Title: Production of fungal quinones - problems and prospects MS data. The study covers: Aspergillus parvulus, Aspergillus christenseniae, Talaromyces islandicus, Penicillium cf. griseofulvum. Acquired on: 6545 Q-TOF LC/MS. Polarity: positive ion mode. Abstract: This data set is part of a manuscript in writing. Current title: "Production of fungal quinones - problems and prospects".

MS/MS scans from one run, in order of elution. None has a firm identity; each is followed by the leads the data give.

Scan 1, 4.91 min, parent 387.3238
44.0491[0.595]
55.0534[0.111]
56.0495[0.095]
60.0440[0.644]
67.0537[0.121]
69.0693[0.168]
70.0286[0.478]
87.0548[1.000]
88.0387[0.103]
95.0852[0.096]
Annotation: Ion formula probably C21H43N2O4+. Confidence 0.53.

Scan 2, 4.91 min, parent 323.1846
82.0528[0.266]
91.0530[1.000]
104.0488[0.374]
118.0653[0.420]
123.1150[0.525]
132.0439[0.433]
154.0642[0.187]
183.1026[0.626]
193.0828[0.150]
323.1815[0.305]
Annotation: Ion formula probably C16H28NaO5+. This ion alone may not settle the call.

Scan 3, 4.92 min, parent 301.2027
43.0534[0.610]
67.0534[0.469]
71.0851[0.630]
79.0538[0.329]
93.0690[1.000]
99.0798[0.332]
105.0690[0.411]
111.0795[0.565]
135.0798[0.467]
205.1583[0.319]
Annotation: C16H29O5+; most likely C16H28O5 as [M+H]+. No structure assigned. Confidence 0.73.

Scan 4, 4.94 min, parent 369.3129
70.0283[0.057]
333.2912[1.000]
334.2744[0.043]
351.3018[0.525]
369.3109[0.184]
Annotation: Ion formula C21H41N2O3+; adduct and structure open. A better scan would help confirm this.

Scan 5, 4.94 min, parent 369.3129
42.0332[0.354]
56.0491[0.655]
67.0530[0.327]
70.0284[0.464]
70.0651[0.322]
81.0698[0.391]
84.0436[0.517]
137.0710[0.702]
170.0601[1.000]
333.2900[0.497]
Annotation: Losses from the precursor: 2 H2O to 333.2900. Ion formula probably C21H41N2O3+. A better scan would help confirm this. Confidence 0.90.

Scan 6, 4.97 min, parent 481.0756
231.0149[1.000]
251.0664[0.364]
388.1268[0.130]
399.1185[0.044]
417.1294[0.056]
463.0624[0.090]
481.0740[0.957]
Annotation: C20H21N2O8S2+; most likely C20H20N2O8S2 as [M+H]+. No structure assigned. Confidence 0.71.
Possible structures for C20H20N2O8S2 [M+H]+ (probability): Gliovirin, COc1ccc(C2SSC34CC56OC5C=CC(O)C6ON3C(=O)C2NC4=O)c(O)c1OC (0.43); none of these (0.57)

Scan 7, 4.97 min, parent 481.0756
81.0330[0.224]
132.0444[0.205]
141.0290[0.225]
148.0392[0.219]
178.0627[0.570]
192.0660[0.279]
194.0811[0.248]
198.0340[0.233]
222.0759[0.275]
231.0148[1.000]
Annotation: [M+H]+ of C20H20N2O8S2; a weak lead is Gliovirin, COc1ccc(C2SSC34CC56OC5C=CC(O)C6ON3C(=O)C2NC4=O)c(O)c1OC or something close to it. Confidence 0.51.
Possible structures for C20H20N2O8S2 [M+H]+ (probability): Gliovirin, COc1ccc(C2SSC34CC56OC5C=CC(O)C6ON3C(=O)C2NC4=O)c(O)c1OC (0.41); COc1ccc(C2SC3NC(=O)C4(CC56OC5C=CC(O)C6ON4C3=O)S2)c(O)c1OC (0.11); none of these (0.48)

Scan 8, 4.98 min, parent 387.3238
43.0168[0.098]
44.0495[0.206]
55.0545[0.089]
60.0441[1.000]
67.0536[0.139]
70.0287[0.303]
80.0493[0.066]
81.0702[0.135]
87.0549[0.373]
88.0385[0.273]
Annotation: Main product ions: 87.0549 C3H7N2O+, 70.0287 C3H4NO+, 60.0441 C2H6NO+. Ion formula probably C21H43N2O4+. Confidence 0.53.

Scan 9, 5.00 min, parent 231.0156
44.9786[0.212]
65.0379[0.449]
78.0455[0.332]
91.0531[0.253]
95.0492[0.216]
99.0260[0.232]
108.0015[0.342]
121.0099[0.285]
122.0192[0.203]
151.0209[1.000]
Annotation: Ion formula probably C9H11O3S2+. Confidence 0.55.
Possible structures for C9H10O3S2 [M+H]+ (probability): 2-(methylsulfonylmethyl)benzenecarbothioic S-acid, CS(=O)(=O)Cc1ccccc1C(=O)S (0.16); 2-methylsulfanyl-3-methylsulfonylbenzaldehyde, CSc1c(C=O)cccc1S(C)(=O)=O (0.04); none of these (0.80)

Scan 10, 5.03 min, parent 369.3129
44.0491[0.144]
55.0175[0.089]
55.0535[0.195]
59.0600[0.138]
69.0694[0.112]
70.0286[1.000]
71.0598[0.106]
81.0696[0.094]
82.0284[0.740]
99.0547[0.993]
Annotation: Ion formula probably C21H41N2O3+. Confidence 0.53.

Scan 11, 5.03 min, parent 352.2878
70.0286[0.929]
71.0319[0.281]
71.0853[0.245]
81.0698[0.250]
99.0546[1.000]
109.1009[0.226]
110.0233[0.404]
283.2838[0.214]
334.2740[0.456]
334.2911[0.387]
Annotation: Losses from the precursor: H2O to 334.2740. C21H38NO3+; most likely C21H37NO3 as [M+H]+. No structure assigned. A better scan would help confirm this. Confidence 0.88.

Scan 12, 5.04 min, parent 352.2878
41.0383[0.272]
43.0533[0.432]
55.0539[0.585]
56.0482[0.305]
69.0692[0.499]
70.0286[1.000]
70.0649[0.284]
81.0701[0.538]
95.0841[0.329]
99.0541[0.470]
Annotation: Peaks explained: 81.0701 C6H9+, 70.0649 C4H8N+, 70.0286 C3H4NO+, 69.0692 C5H9+, 55.0539 C4H7+, 43.0533 C3H7+. Ion formula probably C21H38NO3+. Confidence 0.66.

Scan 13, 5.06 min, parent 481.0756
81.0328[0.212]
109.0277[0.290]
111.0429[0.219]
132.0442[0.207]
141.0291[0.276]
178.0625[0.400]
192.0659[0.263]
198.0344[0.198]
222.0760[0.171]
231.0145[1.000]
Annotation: Peaks explained: 231.0145 C9H11O3S2+, 192.0659 C10H10NO3+, 141.0291 C5H5N2O3+, 109.0277 C6H5O2+. [M+H]+ of C20H20N2O8S2; a weak lead is Gliovirin, COc1ccc(C2SSC34CC56OC5C=CC(O)C6ON3C(=O)C2NC4=O)c(O)c1OC or something close to it. Confidence 0.51.
Possible structures for C20H20N2O8S2 [M+H]+ (probability): Gliovirin, COc1ccc(C2SSC34CC56OC5C=CC(O)C6ON3C(=O)C2NC4=O)c(O)c1OC (0.41); COc1ccc(C2SC3NC(=O)C4(CC56OC5C=CC(O)C6ON4C3=O)S2)c(O)c1OC (0.11); none of these (0.48)

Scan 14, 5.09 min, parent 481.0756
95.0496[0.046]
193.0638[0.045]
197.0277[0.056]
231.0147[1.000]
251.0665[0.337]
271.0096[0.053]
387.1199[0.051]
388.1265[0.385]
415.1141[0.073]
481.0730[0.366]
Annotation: Fragments: 415.1141 C20H19N2O8+, 231.0147 C9H11O3S2+. Ion formula probably C20H21N2O8S2+. Confidence 0.72.
Possible structures for C20H20N2O8S2 [M+H]+ (probability): Gliovirin, COc1ccc(C2SSC34CC56OC5C=CC(O)C6ON3C(=O)C2NC4=O)c(O)c1OC (0.43); none of these (0.57)

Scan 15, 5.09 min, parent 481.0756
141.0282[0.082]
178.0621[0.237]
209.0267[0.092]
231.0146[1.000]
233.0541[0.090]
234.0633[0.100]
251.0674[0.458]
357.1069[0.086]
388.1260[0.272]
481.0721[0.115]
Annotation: Ion formula probably C20H21N2O8S2+. Confidence 0.72.
Possible structures for C20H20N2O8S2 [M+H]+ (probability): Gliovirin, COc1ccc(C2SSC34CC56OC5C=CC(O)C6ON3C(=O)C2NC4=O)c(O)c1OC (0.43); none of these (0.57)

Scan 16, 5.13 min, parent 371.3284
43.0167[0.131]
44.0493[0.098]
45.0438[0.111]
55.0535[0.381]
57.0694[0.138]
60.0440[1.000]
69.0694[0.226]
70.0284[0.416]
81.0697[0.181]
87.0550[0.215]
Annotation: Ion formula probably C21H43N2O3+. Confidence 0.90.

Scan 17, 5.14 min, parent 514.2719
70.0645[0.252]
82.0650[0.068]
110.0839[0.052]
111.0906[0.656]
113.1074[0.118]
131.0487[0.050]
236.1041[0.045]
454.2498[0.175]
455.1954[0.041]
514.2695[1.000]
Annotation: Small ions: 113.1074 C6H13N2+, 111.0906 C6H11N2+, 82.0650 C5H8N+, 70.0645 C4H8N+. Commonly read as 70.0645 (proline immonium), though other structures fit.

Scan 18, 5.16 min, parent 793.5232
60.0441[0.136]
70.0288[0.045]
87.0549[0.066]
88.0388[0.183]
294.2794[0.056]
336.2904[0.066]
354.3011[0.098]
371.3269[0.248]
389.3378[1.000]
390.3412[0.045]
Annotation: Small ions: 88.0388 C3H6NO2+, 87.0549 C3H7N2O+, 60.0441 C2H6NO+.

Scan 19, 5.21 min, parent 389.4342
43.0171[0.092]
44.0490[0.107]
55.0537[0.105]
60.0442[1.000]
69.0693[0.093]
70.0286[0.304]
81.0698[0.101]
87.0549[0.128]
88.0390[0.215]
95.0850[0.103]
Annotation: Small ions: 88.0390 C3H6NO2+, 87.0549 C3H7N2O+, 70.0286 C3H4NO+, 60.0442 C2H6NO+, 44.0490 C2H6N+.

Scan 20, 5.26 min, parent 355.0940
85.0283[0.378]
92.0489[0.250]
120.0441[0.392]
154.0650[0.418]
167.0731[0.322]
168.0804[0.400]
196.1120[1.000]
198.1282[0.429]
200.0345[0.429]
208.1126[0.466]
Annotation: C18H15N2O6+; most likely C18H14N2O6 as [M+H]+. No structure assigned. Confidence 0.72.
Possible structures for C18H14N2O6 [M+H]+ (probability): O=C(C=CC(=O)Nc1ccccc1C(=O)O)Nc1ccccc1C(=O)O (0.40); O=C(O)C=CC(=O)Nc1ccccc1C(=O)Nc1cccc(C(=O)O)c1 (0.10); none of these (0.50)

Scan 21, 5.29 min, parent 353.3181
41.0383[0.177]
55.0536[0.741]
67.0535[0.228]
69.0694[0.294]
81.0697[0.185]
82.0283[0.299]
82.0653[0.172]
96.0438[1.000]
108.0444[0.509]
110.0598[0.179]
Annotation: C21H41N2O2+; most likely C21H40N2O2 as [M+H]+. No structure assigned. A better scan would help confirm this. Confidence 0.87.

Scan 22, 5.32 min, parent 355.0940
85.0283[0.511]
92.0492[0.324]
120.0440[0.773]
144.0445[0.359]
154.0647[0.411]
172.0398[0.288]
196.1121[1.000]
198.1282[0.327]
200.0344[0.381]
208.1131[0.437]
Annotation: Peaks explained: 200.0344 C11H6NO3+, 154.0647 C11H8N+, 120.0440 C7H6NO+, 85.0283 C4H5O2+. C18H15N2O6+; most likely C18H14N2O6 as [M+H]+. No structure assigned. Confidence 0.72.
Possible structures for C18H14N2O6 [M+H]+ (probability): O=C(C=CC(=O)Nc1ccccc1C(=O)O)Nc1ccccc1C(=O)O (0.40); O=C(O)C=CC(=O)Nc1ccccc1C(=O)Nc1cccc(C(=O)O)c1 (0.10); none of these (0.50)

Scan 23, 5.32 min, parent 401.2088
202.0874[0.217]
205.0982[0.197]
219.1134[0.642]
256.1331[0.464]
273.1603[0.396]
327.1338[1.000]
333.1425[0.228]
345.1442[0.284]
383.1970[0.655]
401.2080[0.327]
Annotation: Losses from the precursor: C4H8 to 345.1442, C5H8 to 333.1425. Ion formula probably C22H29N2O5+. Confidence 0.53.

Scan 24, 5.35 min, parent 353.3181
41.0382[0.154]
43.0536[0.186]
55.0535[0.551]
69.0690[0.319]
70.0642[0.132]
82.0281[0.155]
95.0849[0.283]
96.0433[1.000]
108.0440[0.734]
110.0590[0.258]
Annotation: C21H41N2O2+; most likely C21H40N2O2 as [M+H]+. No structure assigned. A better scan would help confirm this. Confidence 0.87.

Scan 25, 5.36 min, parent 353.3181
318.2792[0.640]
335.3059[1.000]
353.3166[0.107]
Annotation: Losses from the precursor: H2O to 335.3059, H2O + NH3 to 318.2792. Fragment formulas: 335.3059 C21H39N2O+, 318.2792 C21H36NO+. C21H41N2O2+; most likely C21H40N2O2 as [M+H]+. No structure assigned. Confidence 0.85.

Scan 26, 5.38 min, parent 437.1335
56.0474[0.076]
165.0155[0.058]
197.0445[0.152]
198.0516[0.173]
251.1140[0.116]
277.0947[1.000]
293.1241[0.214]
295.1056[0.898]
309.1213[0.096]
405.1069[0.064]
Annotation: C21H22N2NaO7+; most likely C21H22N2O7 as [M+Na]+. No structure assigned. Confidence 0.86.

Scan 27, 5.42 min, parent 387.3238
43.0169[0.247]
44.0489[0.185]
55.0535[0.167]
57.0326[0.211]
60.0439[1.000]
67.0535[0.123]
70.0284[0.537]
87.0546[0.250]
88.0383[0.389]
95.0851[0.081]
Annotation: Ion formula probably C21H43N2O4+. Confidence 0.53.

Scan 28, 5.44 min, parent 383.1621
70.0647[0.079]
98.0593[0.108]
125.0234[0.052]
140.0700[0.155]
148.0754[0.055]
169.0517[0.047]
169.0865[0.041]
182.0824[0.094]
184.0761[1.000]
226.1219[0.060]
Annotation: Small ions: 125.0234 C6H5O3+, 70.0647 C4H8N+. Tentative formulas, best first: C21H23N2O5+ 0.74. If right, neutral C21H22N2O5, [M+H]+.

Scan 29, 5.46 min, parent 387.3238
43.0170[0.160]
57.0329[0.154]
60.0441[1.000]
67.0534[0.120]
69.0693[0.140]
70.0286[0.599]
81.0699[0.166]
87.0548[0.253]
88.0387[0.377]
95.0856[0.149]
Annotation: Ion formula probably C21H43N2O4+. Confidence 0.53.

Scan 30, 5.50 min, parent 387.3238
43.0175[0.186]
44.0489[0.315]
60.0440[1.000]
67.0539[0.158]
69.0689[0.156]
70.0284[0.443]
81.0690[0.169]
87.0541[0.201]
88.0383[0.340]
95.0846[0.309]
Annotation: Ion formula probably C21H43N2O4+. Confidence 0.53.
